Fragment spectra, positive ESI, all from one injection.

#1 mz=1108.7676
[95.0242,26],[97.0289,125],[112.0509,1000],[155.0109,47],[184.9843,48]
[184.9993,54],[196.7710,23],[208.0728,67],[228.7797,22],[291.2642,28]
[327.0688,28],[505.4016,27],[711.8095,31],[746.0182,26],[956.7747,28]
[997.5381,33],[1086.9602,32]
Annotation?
Small ions: 112.0509 C4H6N3O+, 97.0289 C5H5O2+. It comes off at 44.6 min.

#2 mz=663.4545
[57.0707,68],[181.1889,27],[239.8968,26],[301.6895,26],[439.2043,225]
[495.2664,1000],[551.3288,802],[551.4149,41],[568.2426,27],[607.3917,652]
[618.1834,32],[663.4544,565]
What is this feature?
[M+H]+ of C42H63O4P, probably Tris(2,4-di-tert-butylphenyl)phosphate, CC(C)(C)c1ccc(OP(=O)(Oc2ccc(C(C)(C)C)cc2C(C)(C)C)Oc2ccc(C(C)(C)C)cc2C(C)(C)C)c(C(C)(C)C)c1. It comes off at 44.8 min.

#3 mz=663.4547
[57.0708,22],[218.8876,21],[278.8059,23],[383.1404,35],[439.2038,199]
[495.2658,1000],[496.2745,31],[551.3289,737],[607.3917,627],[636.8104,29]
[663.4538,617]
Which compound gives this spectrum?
[M+H]+ of C42H63O4P, probably Tris(2,4-di-tert-butylphenyl)phosphate, CC(C)(C)c1ccc(OP(=O)(Oc2ccc(C(C)(C)C)cc2C(C)(C)C)Oc2ccc(C(C)(C)C)cc2C(C)(C)C)c(C(C)(C)C)c1. It comes off at 44.6 min.

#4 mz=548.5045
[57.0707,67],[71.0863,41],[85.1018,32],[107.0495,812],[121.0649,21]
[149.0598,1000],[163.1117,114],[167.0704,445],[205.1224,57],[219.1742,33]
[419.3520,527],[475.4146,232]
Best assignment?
[M+NH4]+ of C35H62O3; probably Irganox 1076, CCCCCCCCCCCCCCCCCCOC(=O)CCc1cc(C(C)(C)C)c(O)c(C(C)(C)C)c1 or a near isomer. Likely class: Fatty Acyls. Estimated probability 0.73. It comes off at 44.7 min.
Annotated peaks: 57.0707 C4H9+ | 71.0863 C5H11+ | 107.0495 C7H7O+ | 149.0598 C9H9O2+ | 163.1117 C11H15O+ | 167.0704 C9H11O3+ | 205.1224 C13H17O2+
Ranked candidates for C35H62O3 [M+NH4]+: Irganox 1076, CCCCCCCCCCCCCCCCCCOC(=O)CCc1cc(C(C)(C)C)c(O)c(C(C)(C)C)c1, p=0.73 | octadecyl 3-(2,3-ditert-butyl-4-hydroxyphenyl)propanoate, CCCCCCCCCCCCCCCCCCOC(=O)CCc1ccc(O)c(C(C)(C)C)c1C(C)(C)C, p=0.05 | other, p=0.22

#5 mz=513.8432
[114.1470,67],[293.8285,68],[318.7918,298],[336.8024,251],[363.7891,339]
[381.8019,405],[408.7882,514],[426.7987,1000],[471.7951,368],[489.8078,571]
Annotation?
Likely inorganic or metal-containing ion. Estimated probability 0.80. It comes off at 44.6 min.

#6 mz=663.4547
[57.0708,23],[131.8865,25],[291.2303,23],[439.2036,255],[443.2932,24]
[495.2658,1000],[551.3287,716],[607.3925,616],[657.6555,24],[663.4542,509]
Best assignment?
[M+H]+ of C42H63O4P, probably Tris(2,4-di-tert-butylphenyl)phosphate, CC(C)(C)c1ccc(OP(=O)(Oc2ccc(C(C)(C)C)cc2C(C)(C)C)Oc2ccc(C(C)(C)C)cc2C(C)(C)C)c(C(C)(C)C)c1. It comes off at 45.1 min.

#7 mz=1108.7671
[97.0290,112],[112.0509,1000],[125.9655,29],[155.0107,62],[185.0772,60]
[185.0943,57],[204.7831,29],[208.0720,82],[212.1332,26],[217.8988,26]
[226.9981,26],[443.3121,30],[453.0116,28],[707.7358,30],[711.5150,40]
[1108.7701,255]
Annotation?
Small ions: 112.0509 C4H6N3O+, 97.0290 C5H5O2+. It comes off at 45.3 min.

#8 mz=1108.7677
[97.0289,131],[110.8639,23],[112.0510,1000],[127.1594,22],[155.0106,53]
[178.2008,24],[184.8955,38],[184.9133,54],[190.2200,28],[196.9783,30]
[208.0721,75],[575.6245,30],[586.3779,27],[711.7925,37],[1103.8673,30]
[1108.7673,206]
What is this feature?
Small ions: 112.0510 C4H6N3O+, 97.0289 C5H5O2+. It comes off at 45.2 min.

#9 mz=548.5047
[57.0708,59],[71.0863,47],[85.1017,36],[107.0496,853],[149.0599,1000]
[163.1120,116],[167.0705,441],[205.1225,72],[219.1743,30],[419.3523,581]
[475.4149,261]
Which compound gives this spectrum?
[M+NH4]+ of C35H62O3; probably Irganox 1076, CCCCCCCCCCCCCCCCCCOC(=O)CCc1cc(C(C)(C)C)c(O)c(C(C)(C)C)c1 or a near isomer. Likely class: Fatty Acyls. Estimated probability 0.73. It comes off at 45.0 min.
Annotated peaks: 57.0708 C4H9+ | 71.0863 C5H11+ | 107.0496 C7H7O+ | 149.0599 C9H9O2+ | 163.1120 C11H15O+ | 167.0705 C9H11O3+ | 205.1225 C13H17O2+
Ranked candidates for C35H62O3 [M+NH4]+: Irganox 1076, CCCCCCCCCCCCCCCCCCOC(=O)CCc1cc(C(C)(C)C)c(O)c(C(C)(C)C)c1, p=0.73 | octadecyl 3-(2,3-ditert-butyl-4-hydroxyphenyl)propanoate, CCCCCCCCCCCCCCCCCCOC(=O)CCc1ccc(O)c(C(C)(C)C)c1C(C)(C)C, p=0.05 | other, p=0.22

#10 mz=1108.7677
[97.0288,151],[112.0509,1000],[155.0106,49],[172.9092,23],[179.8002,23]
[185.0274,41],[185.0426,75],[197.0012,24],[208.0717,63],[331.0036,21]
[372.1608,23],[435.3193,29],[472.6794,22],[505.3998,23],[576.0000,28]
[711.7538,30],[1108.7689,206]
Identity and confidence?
Small ions: 112.0509 C4H6N3O+, 97.0288 C5H5O2+. It comes off at 44.3 min.

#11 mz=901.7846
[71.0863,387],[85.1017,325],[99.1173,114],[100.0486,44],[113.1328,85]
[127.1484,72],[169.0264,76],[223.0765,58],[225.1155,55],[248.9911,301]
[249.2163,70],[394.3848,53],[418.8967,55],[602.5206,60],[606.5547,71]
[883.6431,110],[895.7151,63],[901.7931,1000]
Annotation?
Small ions: 127.1484 C9H19+, 113.1328 C8H17+, 99.1173 C7H15+, 85.1017 C6H13+, 71.0863 C5H11+. It comes off at 44.2 min.

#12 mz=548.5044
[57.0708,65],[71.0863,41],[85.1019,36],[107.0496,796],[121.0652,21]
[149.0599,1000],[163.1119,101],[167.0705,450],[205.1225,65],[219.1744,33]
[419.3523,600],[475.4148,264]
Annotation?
[M+NH4]+ of C35H62O3; probably Irganox 1076, CCCCCCCCCCCCCCCCCCOC(=O)CCc1cc(C(C)(C)C)c(O)c(C(C)(C)C)c1 or a near isomer. Likely class: Fatty Acyls. Estimated probability 0.73. It comes off at 45.4 min.
Annotated peaks: 57.0708 C4H9+ | 71.0863 C5H11+ | 107.0496 C7H7O+ | 149.0599 C9H9O2+ | 163.1119 C11H15O+ | 167.0705 C9H11O3+ | 205.1225 C13H17O2+
Ranked candidates for C35H62O3 [M+NH4]+: Irganox 1076, CCCCCCCCCCCCCCCCCCOC(=O)CCc1cc(C(C)(C)C)c(O)c(C(C)(C)C)c1, p=0.73 | octadecyl 3-(2,3-ditert-butyl-4-hydroxyphenyl)propanoate, CCCCCCCCCCCCCCCCCCOC(=O)CCc1ccc(O)c(C(C)(C)C)c1C(C)(C)C, p=0.05 | other, p=0.22

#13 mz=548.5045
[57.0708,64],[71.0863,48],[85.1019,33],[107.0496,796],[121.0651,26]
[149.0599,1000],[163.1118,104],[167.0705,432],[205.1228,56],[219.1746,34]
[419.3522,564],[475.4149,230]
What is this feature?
[M+NH4]+ of C35H62O3; probably Irganox 1076, CCCCCCCCCCCCCCCCCCOC(=O)CCc1cc(C(C)(C)C)c(O)c(C(C)(C)C)c1 or a near isomer. Likely class: Fatty Acyls. Estimated probability 0.73. It comes off at 45.3 min.
Annotated peaks: 57.0708 C4H9+ | 71.0863 C5H11+ | 107.0496 C7H7O+ | 149.0599 C9H9O2+ | 163.1118 C11H15O+ | 167.0705 C9H11O3+ | 205.1228 C13H17O2+
Ranked candidates for C35H62O3 [M+NH4]+: Irganox 1076, CCCCCCCCCCCCCCCCCCOC(=O)CCc1cc(C(C)(C)C)c(O)c(C(C)(C)C)c1, p=0.73 | octadecyl 3-(2,3-ditert-butyl-4-hydroxyphenyl)propanoate, CCCCCCCCCCCCCCCCCCOC(=O)CCc1ccc(O)c(C(C)(C)C)c1C(C)(C)C, p=0.05 | other, p=0.22

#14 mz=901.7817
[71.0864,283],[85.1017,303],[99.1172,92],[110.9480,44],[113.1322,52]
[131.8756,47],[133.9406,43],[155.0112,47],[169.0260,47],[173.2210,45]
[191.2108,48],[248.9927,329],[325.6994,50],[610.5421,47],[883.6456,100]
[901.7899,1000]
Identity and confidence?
Small ions: 99.1172 C7H15+, 85.1017 C6H13+. It comes off at 44.3 min.

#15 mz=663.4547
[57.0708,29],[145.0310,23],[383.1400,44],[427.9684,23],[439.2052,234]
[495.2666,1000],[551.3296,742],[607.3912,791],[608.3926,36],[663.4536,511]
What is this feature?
[M+H]+ of C42H63O4P, probably Tris(2,4-di-tert-butylphenyl)phosphate, CC(C)(C)c1ccc(OP(=O)(Oc2ccc(C(C)(C)C)cc2C(C)(C)C)Oc2ccc(C(C)(C)C)cc2C(C)(C)C)c(C(C)(C)C)c1. It comes off at 45.0 min.

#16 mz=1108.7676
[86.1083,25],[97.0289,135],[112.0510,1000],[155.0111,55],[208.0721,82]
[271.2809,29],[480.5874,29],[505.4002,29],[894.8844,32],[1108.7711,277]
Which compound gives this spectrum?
Small ions: 112.0510 C4H6N3O+, 97.0289 C5H5O2+. It comes off at 45.1 min.

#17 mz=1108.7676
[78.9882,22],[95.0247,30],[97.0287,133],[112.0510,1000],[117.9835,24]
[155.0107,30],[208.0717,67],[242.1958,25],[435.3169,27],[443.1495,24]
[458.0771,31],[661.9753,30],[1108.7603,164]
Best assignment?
Small ions: 112.0510 C4H6N3O+, 97.0287 C5H5O2+. It comes off at 44.8 min.

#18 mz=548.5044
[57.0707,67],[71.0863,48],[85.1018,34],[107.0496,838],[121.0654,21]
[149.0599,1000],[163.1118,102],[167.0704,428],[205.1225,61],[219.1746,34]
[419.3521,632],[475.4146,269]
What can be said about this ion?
[M+NH4]+ of C35H62O3; probably Irganox 1076, CCCCCCCCCCCCCCCCCCOC(=O)CCc1cc(C(C)(C)C)c(O)c(C(C)(C)C)c1 or a near isomer. Likely class: Fatty Acyls. Estimated probability 0.73. It comes off at 44.6 min.
Annotated peaks: 57.0707 C4H9+ | 71.0863 C5H11+ | 107.0496 C7H7O+ | 149.0599 C9H9O2+ | 163.1118 C11H15O+ | 167.0704 C9H11O3+ | 205.1225 C13H17O2+
Ranked candidates for C35H62O3 [M+NH4]+: Irganox 1076, CCCCCCCCCCCCCCCCCCOC(=O)CCc1cc(C(C)(C)C)c(O)c(C(C)(C)C)c1, p=0.73 | octadecyl 3-(2,3-ditert-butyl-4-hydroxyphenyl)propanoate, CCCCCCCCCCCCCCCCCCOC(=O)CCc1ccc(O)c(C(C)(C)C)c1C(C)(C)C, p=0.05 | other, p=0.22

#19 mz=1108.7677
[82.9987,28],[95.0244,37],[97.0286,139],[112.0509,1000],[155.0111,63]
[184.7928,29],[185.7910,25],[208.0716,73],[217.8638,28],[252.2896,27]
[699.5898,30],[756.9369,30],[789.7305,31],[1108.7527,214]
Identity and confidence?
Small ions: 112.0509 C4H6N3O+, 97.0286 C5H5O2+. It comes off at 44.7 min.

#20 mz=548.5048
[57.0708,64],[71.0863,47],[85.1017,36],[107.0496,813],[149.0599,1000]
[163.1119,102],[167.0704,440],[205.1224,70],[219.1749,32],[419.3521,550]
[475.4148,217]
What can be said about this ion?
[M+NH4]+ of C35H62O3; probably Irganox 1076, CCCCCCCCCCCCCCCCCCOC(=O)CCc1cc(C(C)(C)C)c(O)c(C(C)(C)C)c1 or a near isomer. Likely class: Fatty Acyls. Estimated probability 0.73. It comes off at 44.5 min.
Annotated peaks: 57.0708 C4H9+ | 71.0863 C5H11+ | 107.0496 C7H7O+ | 149.0599 C9H9O2+ | 163.1119 C11H15O+ | 167.0704 C9H11O3+ | 205.1224 C13H17O2+
Ranked candidates for C35H62O3 [M+NH4]+: Irganox 1076, CCCCCCCCCCCCCCCCCCOC(=O)CCc1cc(C(C)(C)C)c(O)c(C(C)(C)C)c1, p=0.73 | octadecyl 3-(2,3-ditert-butyl-4-hydroxyphenyl)propanoate, CCCCCCCCCCCCCCCCCCOC(=O)CCc1ccc(O)c(C(C)(C)C)c1C(C)(C)C, p=0.05 | other, p=0.22

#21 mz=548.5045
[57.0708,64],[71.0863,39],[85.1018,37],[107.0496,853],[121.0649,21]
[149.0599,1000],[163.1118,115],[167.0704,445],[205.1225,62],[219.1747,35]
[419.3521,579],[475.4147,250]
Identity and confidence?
[M+NH4]+ of C35H62O3; probably Irganox 1076, CCCCCCCCCCCCCCCCCCOC(=O)CCc1cc(C(C)(C)C)c(O)c(C(C)(C)C)c1 or a near isomer. Likely class: Fatty Acyls. Estimated probability 0.73. It comes off at 44.3 min.
Annotated peaks: 57.0708 C4H9+ | 107.0496 C7H7O+ | 149.0599 C9H9O2+ | 163.1118 C11H15O+ | 167.0704 C9H11O3+ | 205.1225 C13H17O2+
Ranked candidates for C35H62O3 [M+NH4]+: Irganox 1076, CCCCCCCCCCCCCCCCCCOC(=O)CCc1cc(C(C)(C)C)c(O)c(C(C)(C)C)c1, p=0.73 | octadecyl 3-(2,3-ditert-butyl-4-hydroxyphenyl)propanoate, CCCCCCCCCCCCCCCCCCOC(=O)CCc1ccc(O)c(C(C)(C)C)c1C(C)(C)C, p=0.05 | other, p=0.22

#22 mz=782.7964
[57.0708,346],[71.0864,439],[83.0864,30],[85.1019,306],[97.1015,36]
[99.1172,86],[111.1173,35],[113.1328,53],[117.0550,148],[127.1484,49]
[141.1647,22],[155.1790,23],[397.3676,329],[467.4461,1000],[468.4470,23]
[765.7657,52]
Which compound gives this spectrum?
Best ion formula, uncertain: C50H104NO4+. It comes off at 45.2 min.

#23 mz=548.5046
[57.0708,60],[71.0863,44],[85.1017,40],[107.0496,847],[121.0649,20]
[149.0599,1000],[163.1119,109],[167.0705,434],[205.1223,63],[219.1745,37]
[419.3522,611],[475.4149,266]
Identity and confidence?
[M+NH4]+ of C35H62O3; probably Irganox 1076, CCCCCCCCCCCCCCCCCCOC(=O)CCc1cc(C(C)(C)C)c(O)c(C(C)(C)C)c1 or a near isomer. Likely class: Fatty Acyls. Estimated probability 0.73. It comes off at 45.1 min.
Annotated peaks: 57.0708 C4H9+ | 71.0863 C5H11+ | 85.1017 C6H13+ | 107.0496 C7H7O+ | 149.0599 C9H9O2+ | 163.1119 C11H15O+ | 167.0705 C9H11O3+ | 205.1223 C13H17O2+
Ranked candidates for C35H62O3 [M+NH4]+: Irganox 1076, CCCCCCCCCCCCCCCCCCOC(=O)CCc1cc(C(C)(C)C)c(O)c(C(C)(C)C)c1, p=0.73 | octadecyl 3-(2,3-ditert-butyl-4-hydroxyphenyl)propanoate, CCCCCCCCCCCCCCCCCCOC(=O)CCc1ccc(O)c(C(C)(C)C)c1C(C)(C)C, p=0.05 | other, p=0.22

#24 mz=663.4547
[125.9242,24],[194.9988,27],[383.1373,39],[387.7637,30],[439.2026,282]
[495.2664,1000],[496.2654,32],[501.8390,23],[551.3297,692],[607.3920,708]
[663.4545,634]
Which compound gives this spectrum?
Ion formula C42H64O4P+; adduct and structure open. It comes off at 44.5 min.

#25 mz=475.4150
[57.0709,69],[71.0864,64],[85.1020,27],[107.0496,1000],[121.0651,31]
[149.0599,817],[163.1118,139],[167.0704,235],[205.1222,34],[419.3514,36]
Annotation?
[M+H]+ of C31H54O3; probably octadecyl 3-(3-tert-butyl-4-hydroxyphenyl)propanoate, CCCCCCCCCCCCCCCCCCOC(=O)CCc1ccc(O)c(C(C)(C)C)c1 or a near isomer. Likely class: Fatty Acyls. Estimated probability 0.71. It comes off at 45.1 min.
Annotated peaks: 57.0709 C4H9+ | 71.0864 C5H11+ | 107.0496 C7H7O+ | 149.0599 C9H9O2+ | 163.1118 C11H15O+ | 167.0704 C9H11O3+
Ranked candidates for C31H54O3 [M+H]+: octadecyl 3-(3-tert-butyl-4-hydroxyphenyl)propanoate, CCCCCCCCCCCCCCCCCCOC(=O)CCc1ccc(O)c(C(C)(C)C)c1, p=0.71 | tetradecyl 3-(3,5-ditert-butyl-4-hydroxyphenyl)propanoate, CCCCCCCCCCCCCCOC(=O)CCc1cc(C(C)(C)C)c(O)c(C(C)(C)C)c1, p=0.04 | other, p=0.25

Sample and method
Source: Halapricum desulfurican
Acquired on: Q Exactive
Study design: Intact polar lipids of haloarchaea isolated from hypersaline lakes were profiled by LC-MS/MS. Each species or strain was run once, so the design compares organisms without replicates.
Material: archaeal cells, intact polar lipids
Strain: HSR12-1
Study: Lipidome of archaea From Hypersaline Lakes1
